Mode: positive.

spec = Spectrum(title="F1", precursor_charge="1+", pepmass=227.1279, MZ=[81.070,97.101,107.086,109.101,125.096,151.112,176.096,185.101,194.106,227.128], relInt=[293,356,399,508,795,268,772,1000,600,886], assignment=["C6H9+","C7H13+","C8H11+","C8H13+","","C10H15O+ (C2H4O3 lost)","","","","C12H19O4+ (precursor)"])
Result: Ion formula C12H19O4+; adduct and structure open. A better scan would help confirm this. Retention time: 177 s.

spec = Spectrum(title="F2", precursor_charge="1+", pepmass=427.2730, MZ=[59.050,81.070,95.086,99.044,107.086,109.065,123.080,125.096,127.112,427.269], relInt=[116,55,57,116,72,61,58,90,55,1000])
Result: By mass alone: 107.086 C8H11+, 95.086 C7H11+, 81.070 C6H9+, 59.050 C3H7O+. Retention time: 181 s.

spec = Spectrum(title="F3", precursor_charge="1+", pepmass=448.2525, MZ=[97.101,123.080,125.096,141.091,187.097,189.112,227.128,243.123,245.138,413.217], relInt=[202,487,342,141,183,325,1000,316,378,446], assignment=["C7H13+","","","C8H13O2+","C9H15O4+","C9H17O4+","C12H19O4+","C12H19O5+","C12H21O5+","C21H33O8+ (H2O + NH3 lost)"])
Result: Best ion formula, uncertain: C21H38NO9+. Retention time: 175 s.

spec = Spectrum(title="F4", precursor_charge="1+", pepmass=313.1417, MZ=[81.071,107.086,125.096,199.076,225.055,227.071,241.086,295.132,296.136,313.142], relInt=[44,40,45,55,81,41,71,1000,236,118], assignment=["","","","C13H11O2+","C14H9O3+ (C5H12O lost)","C14H11O3+ (C5H10O lost)","C15H13O3+ (C4H8O lost)","C19H19O3+ (H2O lost)","","C19H21O4+ (precursor)"])
Result: Ion C19H21O4+, likely [M+H]+ of C19H20O4; structure open. Retention time: 182 s.

spec = Spectrum(title="F5", precursor_charge="1+", pepmass=386.2551, MZ=[99.044,107.086,123.080,125.096,183.102,209.117,293.175,333.206,351.217,352.221], relInt=[357,204,204,335,342,200,248,355,1000,245], assignment=["C5H7O2+","C8H11+","","","C10H15O3+","C12H17O3+","C17H25O4+ (C3H11NO2 lost)","C20H29O4+ (2 H2O + NH3 lost)","C20H31O5+ (H2O + NH3 lost)",""])
Result: Best ion formula, uncertain: C20H36NO6+. Retention time: 174 s.

spec = Spectrum(title="F6", precursor_charge="1+", pepmass=436.2526, MZ=[83.086,125.096,157.086,175.097,189.112,213.112,227.128,231.123,245.138,401.217], relInt=[480,530,320,422,516,702,857,961,1000,536], assignment=["C6H11+","","C8H13O3+","C8H15O4+","C9H17O4+","C11H17O4+","C12H19O4+","C11H19O5+","C12H21O5+","C20H33O8+ (H2O + NH3 lost)"])
Result: Best ion formula, uncertain: C20H38NO9+. Retention time: 174 s.

spec = Spectrum(title="F7", precursor_charge="1+", pepmass=401.2200, MZ=[55.055,83.086,97.101,111.080,125.096,175.097,189.112,213.112,227.128,401.217], relInt=[279,1000,561,448,731,485,425,276,309,437], assignment=["C4H7+","C6H11+","C7H13+","C7H11O+","","C8H15O4+","C9H17O4+","C11H17O4+","C12H19O4+","C20H33O8+ (precursor)"])
Result: Best ion formula, uncertain: C20H33O8+. Retention time: 175 s.

spec = Spectrum(title="F8", precursor_charge="1+", pepmass=362.2535, MZ=[85.029,95.086,107.086,123.080,125.096,127.112,155.107,163.112,249.185,327.217], relInt=[398,414,302,304,398,308,342,708,1000,372], assignment=["C4H5O2+","C7H11+","C8H11+","","","C8H15O+","C9H15O2+","C11H15O+","C16H25O2+","C18H31O5+ (H2O + NH3 lost)"])
Result: Ion C18H36NO6+, likely [M+NH4]+ of C18H32O6; structure open. Retention time: 175 s.

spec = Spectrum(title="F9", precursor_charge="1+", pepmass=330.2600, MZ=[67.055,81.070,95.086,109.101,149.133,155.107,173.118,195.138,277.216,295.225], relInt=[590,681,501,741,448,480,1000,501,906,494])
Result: By mass alone: 109.101 C8H13+, 95.086 C7H11+, 81.070 C6H9+, 67.055 C5H7+. Retention time: 178 s.

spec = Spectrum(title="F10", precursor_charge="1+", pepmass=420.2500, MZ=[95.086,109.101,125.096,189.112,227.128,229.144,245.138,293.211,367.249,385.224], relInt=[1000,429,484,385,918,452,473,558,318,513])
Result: By mass alone: 109.101 C8H13+, 95.086 C7H11+. Ranked ion formulas (unconfirmed): C20H39NO6P+ (94% of fragment height); C22H34N3O5+ (94% of fragment height). Retention time: 182 s.

spec = Spectrum(title="F11", precursor_charge="1+", pepmass=467.2600, MZ=[95.086,99.044,107.086,123.042,123.081,125.096,189.112,227.128,245.138,251.126], relInt=[204,217,223,191,232,403,221,273,265,1000], assignment=["C7H11+","C5H7O2+","C8H11+","C5H8NaO2+","","","C9H17O4+","C12H19O4+","C12H21O5+","C12H20NaO4+"])
Result: Best ion formula, uncertain: C23H40NaO8+. This spectrum alone may not be enough to confirm it. Retention time: 176 s.

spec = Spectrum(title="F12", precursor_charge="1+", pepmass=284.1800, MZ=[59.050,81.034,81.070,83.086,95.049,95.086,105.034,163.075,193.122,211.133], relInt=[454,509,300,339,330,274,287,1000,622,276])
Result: By mass alone: 95.086 C7H11+, 83.086 C6H11+, 81.070 C6H9+, 59.050 C3H7O+. Retention time: 181 s.

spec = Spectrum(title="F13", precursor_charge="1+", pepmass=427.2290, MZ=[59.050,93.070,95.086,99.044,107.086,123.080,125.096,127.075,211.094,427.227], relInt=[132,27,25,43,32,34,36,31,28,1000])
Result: By mass alone: 107.086 C8H11+, 95.086 C7H11+, 93.070 C7H9+, 59.050 C3H7O+. Ranked ion formulas (unconfirmed): C17H35N2O10+ (95% of fragment height). Retention time: 179 s.

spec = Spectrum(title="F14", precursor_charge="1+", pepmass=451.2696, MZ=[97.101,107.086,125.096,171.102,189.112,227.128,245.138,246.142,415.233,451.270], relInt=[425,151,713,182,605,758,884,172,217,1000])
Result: Ranked ion formulas (unconfirmed): C25H39O7+ (81% of fragment height). The first would be C25H38O7 as [M+H]+. If C25H39O7+: assigned ions: 245.138 C12H21O5+, 227.128 C12H19O4+, 189.112 C9H17O4+, 171.102 C9H15O3+, 107.086 C8H11+, 97.101 C7H13+. Retention time: 181 s.

spec = Spectrum(title="F15", precursor_charge="1+", pepmass=627.3000, MZ=[71.049,95.049,99.044,107.049,109.065,125.096,277.121,293.116,295.131,311.127], relInt=[439,353,395,1000,392,458,688,424,399,446], assignment=["C4H7O+","C6H7O+","C5H7O2+","C7H7O+","C7H9O+","","C19H17O2+","C19H17O3+","C19H19O3+","C19H19O4+"])
Result: Best ion formula, uncertain: C38H43O8+. A better scan would help confirm this. Retention time: 183 s.

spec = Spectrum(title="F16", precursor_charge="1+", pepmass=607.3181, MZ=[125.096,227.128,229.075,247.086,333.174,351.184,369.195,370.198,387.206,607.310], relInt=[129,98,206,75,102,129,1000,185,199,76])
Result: Ranked ion formulas (unconfirmed): C29H53O9P2+ (100% of fragment height). Retention time: 181 s.

spec = Spectrum(title="F17", precursor_charge="1+", pepmass=419.2294, MZ=[83.086,97.101,111.081,125.096,175.097,189.112,213.112,227.128,229.144,401.217], relInt=[791,461,430,716,468,551,819,1000,389,536], assignment=["C6H11+","C7H13+","C7H11O+","","C8H15O4+","C9H17O4+","C11H17O4+","C12H19O4+","C12H21O4+","C20H33O8+ (H2O lost)"])
Result: Best ion formula, uncertain: C20H35O9+. Retention time: 178 s.

spec = Spectrum(title="F18", precursor_charge="1+", pepmass=344.2438, MZ=[99.044,127.112,155.107,163.112,205.122,223.133,224.136,291.195,309.205,310.209], relInt=[450,257,209,164,688,1000,142,540,719,146], assignment=["C5H7O2+","C8H15O+","C9H15O2+","C11H15O+","","","","C18H27O3+ (2 H2O + NH3 lost)","C18H29O4+ (H2O + NH3 lost)",""])
Result: Ion C18H34NO5+, likely [M+NH4]+ of C18H30O5; structure open. Retention time: 177 s.

spec = Spectrum(title="F19", precursor_charge="1+", pepmass=245.1373, MZ=[55.055,83.086,97.101,125.096,152.079,176.096,185.101,189.112,194.106,245.138], relInt=[248,270,836,1000,311,286,492,700,620,740], assignment=["C4H7+","C6H11+","C7H13+","","","","","C9H17O4+ (C3H4O lost)","","C12H21O5+ (precursor)"])
Result: Best ion formula, uncertain: C12H21O5+. Retention time: 177 s.

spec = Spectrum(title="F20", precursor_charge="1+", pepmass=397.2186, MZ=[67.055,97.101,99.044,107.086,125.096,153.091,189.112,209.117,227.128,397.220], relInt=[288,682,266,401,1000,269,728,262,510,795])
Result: By mass alone: 107.086 C8H11+, 97.101 C7H13+, 67.055 C5H7+. Ranked ion formulas (unconfirmed): C19H34NaO7+ (100% of fragment height). Retention time: 183 s.

spec = Spectrum(title="F21", precursor_charge="1+", pepmass=522.2900, MZ=[97.101,107.086,125.096,133.101,189.112,197.117,227.128,245.138,317.159,487.253], relInt=[245,161,500,160,341,167,1000,640,266,246], assignment=["C7H13+","C8H11+","","C10H13+","C9H17O4+","C11H17O3+","C12H19O4+","C12H21O5+","C15H25O7+","C24H39O10+ (H2O + NH3 lost)"])
Result: Best ion formula, uncertain: C24H44NO11+. Retention time: 176 s.

spec = Spectrum(title="F22", precursor_charge="1+", pepmass=476.2853, MZ=[59.050,93.070,99.044,107.086,123.080,125.096,133.101,213.112,227.128,245.138], relInt=[516,445,561,666,444,1000,665,495,945,703], assignment=["C3H7O+","C7H9+","C5H7O2+","C8H11+","","","C10H13+","C11H17O4+","C12H19O4+","C12H21O5+"])
Result: Ion C23H42NO9+, likely [M+NH4]+ of C23H38O9; structure open. A better scan would help confirm this. Retention time: 175 s.

spec = Spectrum(title="F23", precursor_charge="1+", pepmass=405.2486, MZ=[83.086,97.101,107.086,125.096,171.102,189.112,217.144,227.128,245.138,387.238], relInt=[247,768,256,1000,240,638,323,362,381,611], assignment=["C6H11+","C7H13+","C8H11+","","C9H15O3+","C9H17O4+","C11H21O4+","C12H19O4+","C12H21O5+","C20H35O7+ (H2O lost)"])
Result: Best ion formula, uncertain: C20H37O8+. Retention time: 179 s.

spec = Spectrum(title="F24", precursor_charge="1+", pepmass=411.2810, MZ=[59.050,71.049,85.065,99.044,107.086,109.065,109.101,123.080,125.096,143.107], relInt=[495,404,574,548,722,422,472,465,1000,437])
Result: By mass alone: 109.101 C8H13+, 107.086 C8H11+, 71.049 C4H7O+, 59.050 C3H7O+. Retention time: 176 s.

spec = Spectrum(title="F25", precursor_charge="1+", pepmass=385.2604, MZ=[67.055,71.086,95.086,97.101,99.080,109.101,125.096,155.107,275.200,293.211], relInt=[524,569,1000,354,515,721,516,388,375,765], assignment=["C5H7+","C5H11+","C7H11+","C7H13+","C6H11O+","C8H13+","","C9H15O2+","C18H27O2+","C18H29O3+ (C3H8O3 lost)"])
Result: Best ion formula, uncertain: C21H37O6+. Retention time: 181 s.

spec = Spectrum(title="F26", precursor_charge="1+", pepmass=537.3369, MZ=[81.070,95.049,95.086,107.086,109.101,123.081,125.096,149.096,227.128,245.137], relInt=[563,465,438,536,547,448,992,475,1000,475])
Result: By mass alone: 109.101 C8H13+, 107.086 C8H11+, 95.086 C7H11+, 81.070 C6H9+. Ranked ion formulas (unconfirmed): C29H49N2O5S+ (100% of fragment height). Retention time: 180 s.

spec = Spectrum(title="F27", precursor_charge="1+", pepmass=376.3055, MZ=[59.050,71.049,95.086,99.044,107.086,123.080,125.096,127.112,153.091,155.107], relInt=[602,499,301,1000,307,235,414,231,332,236], assignment=["C3H7O+","C4H7O+","C7H11+","C5H7O2+","C8H11+","","","C8H15O+","C9H13O2+","C9H15O2+"])
Result: Ion C20H42NO5+, likely [M+NH4]+ of C20H38O5; structure open. Retention time: 178 s.

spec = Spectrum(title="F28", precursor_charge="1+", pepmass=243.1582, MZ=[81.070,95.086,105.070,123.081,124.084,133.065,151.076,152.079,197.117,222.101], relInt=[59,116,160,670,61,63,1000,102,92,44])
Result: Ion C13H23O4+, likely [M+H]+ of C13H22O4; structure open. Much of the strong signal is not assigned to this ion. Retention time: 179 s.

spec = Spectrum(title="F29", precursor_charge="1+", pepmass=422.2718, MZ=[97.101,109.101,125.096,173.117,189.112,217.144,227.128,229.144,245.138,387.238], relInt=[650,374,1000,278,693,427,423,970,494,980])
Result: By mass alone: 109.101 C8H13+, 97.101 C7H13+. Retention time: 179 s.

spec = Spectrum(title="F30", precursor_charge="1+", pepmass=453.2071, MZ=[97.101,123.081,125.096,189.112,209.079,210.082,265.104,267.120,336.186,453.208], relInt=[33,39,64,37,450,43,95,37,40,1000], assignment=["C7H13+","","","C9H17O4+","C9H14NaO4+","","C12H18NaO5+","C12H20NaO5+","","C21H34NaO9+ (precursor)"])
Result: Ion C21H34NaO9+, likely [M+Na]+ of C21H34O9; structure open. Retention time: 176 s.

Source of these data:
Sample origin: Homo sapiens
Acquired on: Q Exactive
Study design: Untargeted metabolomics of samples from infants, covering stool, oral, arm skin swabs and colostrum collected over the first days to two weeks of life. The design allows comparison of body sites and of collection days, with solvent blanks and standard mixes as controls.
Material: arm skin swab
Extract: ethanol-water (9:1)
Time: day 1
Method: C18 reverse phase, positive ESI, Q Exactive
Tags: SEED, untargeted metabolomics, fecal
